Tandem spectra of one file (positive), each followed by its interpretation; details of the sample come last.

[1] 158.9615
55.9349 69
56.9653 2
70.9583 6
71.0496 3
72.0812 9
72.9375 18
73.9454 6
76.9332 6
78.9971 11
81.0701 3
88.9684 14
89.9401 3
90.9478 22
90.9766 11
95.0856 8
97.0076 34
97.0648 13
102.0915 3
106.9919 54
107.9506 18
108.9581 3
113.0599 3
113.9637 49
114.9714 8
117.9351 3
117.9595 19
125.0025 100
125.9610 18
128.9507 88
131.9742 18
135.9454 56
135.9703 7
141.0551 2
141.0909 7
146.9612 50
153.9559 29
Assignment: Reads as inorganic or metal-containing ion. Observed at 2.2 min.

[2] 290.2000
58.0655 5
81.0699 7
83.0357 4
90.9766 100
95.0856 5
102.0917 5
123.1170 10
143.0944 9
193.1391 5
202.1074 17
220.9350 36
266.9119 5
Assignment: By mass alone: 123.1170 C9H15+, 102.0917 C5H12NO+, 81.0699 C6H9+. Observed at 2.3 min.

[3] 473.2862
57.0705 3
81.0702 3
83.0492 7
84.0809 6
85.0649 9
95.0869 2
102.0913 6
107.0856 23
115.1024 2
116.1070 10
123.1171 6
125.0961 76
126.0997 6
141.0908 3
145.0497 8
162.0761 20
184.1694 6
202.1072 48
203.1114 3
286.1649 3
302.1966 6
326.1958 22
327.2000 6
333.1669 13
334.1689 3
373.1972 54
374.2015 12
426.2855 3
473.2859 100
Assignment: Ranked ion formulas (unconfirmed): C23H41N2O8+, score 0.59. Assuming C23H41N2O8+: fragments: 373.1972 C17H29N2O7+, 333.1669 C14H25N2O7+, 326.1958 C17H28NO5+, 302.1966 C15H28NO5+, 202.1072 C9H16NO4+, 184.1694 C11H22NO+, 162.0761 C6H12NO4+, 145.0497 C6H9O4+, 125.0961 C8H13O+, 123.1171 C9H15+, 116.1070 C6H14NO+, 107.0856 C8H11+, 102.0913 C5H12NO+, 85.0649 C5H9O+, 84.0809 C5H10N+, 83.0492 C5H7O+, 81.0702 C6H9+. Observed at 2.3 min.

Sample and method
Instrument: Q Exactive
Study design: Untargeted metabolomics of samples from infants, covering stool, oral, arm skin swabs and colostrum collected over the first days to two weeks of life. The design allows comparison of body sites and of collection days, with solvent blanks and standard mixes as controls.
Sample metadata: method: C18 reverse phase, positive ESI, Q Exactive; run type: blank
